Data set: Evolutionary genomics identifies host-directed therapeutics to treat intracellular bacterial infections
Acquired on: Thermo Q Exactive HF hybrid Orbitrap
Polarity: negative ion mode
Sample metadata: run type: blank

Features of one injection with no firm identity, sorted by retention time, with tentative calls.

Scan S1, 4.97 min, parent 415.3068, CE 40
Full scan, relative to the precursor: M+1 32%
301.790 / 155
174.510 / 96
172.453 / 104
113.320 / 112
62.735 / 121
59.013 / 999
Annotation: Best ion formula, uncertain: C23H43O6-. This scan alone may not settle the call.

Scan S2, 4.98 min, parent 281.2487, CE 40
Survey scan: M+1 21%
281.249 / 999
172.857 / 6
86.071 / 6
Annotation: Best ion formula, uncertain: C18H33O2-. This scan alone may not settle the call.

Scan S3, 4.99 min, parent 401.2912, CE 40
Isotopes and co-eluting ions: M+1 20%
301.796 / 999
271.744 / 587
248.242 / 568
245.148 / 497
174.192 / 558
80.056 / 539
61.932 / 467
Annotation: Best ion formula, uncertain: C22H41O6-. Some main peaks are unassigned, so the spectrum may be mixed.

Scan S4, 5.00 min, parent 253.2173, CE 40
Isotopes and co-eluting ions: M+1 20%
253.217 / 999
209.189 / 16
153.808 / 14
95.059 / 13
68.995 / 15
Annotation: Ion C16H29O2-, likely [M-H]- of C16H30O2; structure open.

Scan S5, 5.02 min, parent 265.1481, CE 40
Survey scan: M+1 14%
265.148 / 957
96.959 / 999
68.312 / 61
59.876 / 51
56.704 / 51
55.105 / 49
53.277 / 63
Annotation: Composition C12H25O4S-; not identified further. This scan alone may not settle the call.

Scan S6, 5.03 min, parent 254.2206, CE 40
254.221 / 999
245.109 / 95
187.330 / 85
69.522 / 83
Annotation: Best ion formula, uncertain: C16H29O2-. What was isolated is the M+1 isotope of that ion.

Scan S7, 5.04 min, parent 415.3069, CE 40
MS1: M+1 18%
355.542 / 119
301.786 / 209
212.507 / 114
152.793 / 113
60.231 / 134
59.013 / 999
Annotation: Best ion formula, uncertain: C23H43O6-. This scan alone may not settle the call.

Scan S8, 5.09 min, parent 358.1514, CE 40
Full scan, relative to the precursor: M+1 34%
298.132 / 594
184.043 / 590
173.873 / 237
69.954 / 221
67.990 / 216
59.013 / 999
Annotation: Best ion formula, uncertain: C16H24NO8-.

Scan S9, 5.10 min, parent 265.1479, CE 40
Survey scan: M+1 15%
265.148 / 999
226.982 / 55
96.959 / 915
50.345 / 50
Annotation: Composition C12H25O4S-; not identified further. This scan alone may not settle the call.

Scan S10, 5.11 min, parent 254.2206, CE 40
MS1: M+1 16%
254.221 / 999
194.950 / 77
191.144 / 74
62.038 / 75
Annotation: Best ion formula, uncertain: C16H29O2-. What was isolated is the M+1 isotope of that ion.

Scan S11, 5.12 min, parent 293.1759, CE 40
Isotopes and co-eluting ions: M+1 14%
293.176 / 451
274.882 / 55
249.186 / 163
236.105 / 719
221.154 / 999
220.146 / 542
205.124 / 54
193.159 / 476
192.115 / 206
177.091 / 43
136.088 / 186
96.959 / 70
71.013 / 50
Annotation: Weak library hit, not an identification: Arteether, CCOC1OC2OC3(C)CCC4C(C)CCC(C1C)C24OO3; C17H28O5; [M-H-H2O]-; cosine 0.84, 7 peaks. Candidate ion formulas, none certain: C17H25O4- 0.92. If C17H25O4-: fragments: 249.186 C16H25O2-, 221.154 C14H21O2-, 193.159 C13H21O-, 177.091 C11H13O2-. Mass differences fit CO2 to 249.186.

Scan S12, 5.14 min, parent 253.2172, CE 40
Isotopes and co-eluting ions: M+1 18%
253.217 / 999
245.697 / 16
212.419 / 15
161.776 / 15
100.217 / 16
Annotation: Best ion formula, uncertain: C16H29O2-. This scan alone may not settle the call.

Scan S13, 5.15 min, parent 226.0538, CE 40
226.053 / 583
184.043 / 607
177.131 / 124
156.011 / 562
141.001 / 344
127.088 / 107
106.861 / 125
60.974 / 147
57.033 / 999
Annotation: Best ion formula, uncertain: C10H12NO3S-. The call may need more than this one scan.

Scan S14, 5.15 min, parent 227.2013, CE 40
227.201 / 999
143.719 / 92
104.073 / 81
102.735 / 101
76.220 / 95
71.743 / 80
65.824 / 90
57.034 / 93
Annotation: Composition C14H27O2-; not identified further. Possibly formed in the source.

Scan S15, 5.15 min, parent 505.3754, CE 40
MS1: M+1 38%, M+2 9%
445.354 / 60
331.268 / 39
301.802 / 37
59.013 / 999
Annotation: Best ion formula, uncertain: C27H53O8-. This scan alone may not settle the call.

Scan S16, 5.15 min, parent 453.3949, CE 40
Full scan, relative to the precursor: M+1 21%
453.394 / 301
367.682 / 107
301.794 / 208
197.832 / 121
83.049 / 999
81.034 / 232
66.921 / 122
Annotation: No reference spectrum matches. Candidate ion formulas, none certain: C22H54N4O3P- 0.19.

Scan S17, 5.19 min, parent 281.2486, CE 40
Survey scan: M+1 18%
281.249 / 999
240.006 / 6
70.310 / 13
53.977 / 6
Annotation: Best ion formula, uncertain: C18H33O2-. This scan alone may not settle the call.

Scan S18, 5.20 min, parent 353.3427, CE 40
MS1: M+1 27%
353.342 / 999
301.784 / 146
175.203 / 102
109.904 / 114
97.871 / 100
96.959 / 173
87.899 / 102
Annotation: Best ion formula, uncertain: C23H45O2-.

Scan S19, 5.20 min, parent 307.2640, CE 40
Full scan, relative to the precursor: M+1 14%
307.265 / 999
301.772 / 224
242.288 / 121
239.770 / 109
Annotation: Best ion formula, uncertain: C20H35O2-. Possibly formed in the source.

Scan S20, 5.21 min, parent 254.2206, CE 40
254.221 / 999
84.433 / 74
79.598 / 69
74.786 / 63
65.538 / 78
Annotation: Best ion formula, uncertain: C16H29O2-. What was isolated is the M+1 isotope of that ion.

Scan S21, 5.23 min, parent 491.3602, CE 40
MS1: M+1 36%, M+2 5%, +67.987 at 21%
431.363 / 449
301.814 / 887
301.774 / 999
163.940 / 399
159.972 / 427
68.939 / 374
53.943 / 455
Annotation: Best ion formula, uncertain: C26H51O8-. This scan alone may not settle the call. Some main peaks are unassigned, so the spectrum may be mixed.

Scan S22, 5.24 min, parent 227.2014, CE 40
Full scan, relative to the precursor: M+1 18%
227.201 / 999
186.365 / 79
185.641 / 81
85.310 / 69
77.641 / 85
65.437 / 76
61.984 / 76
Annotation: Best ion formula, uncertain: C14H27O2-. Possibly formed in the source.
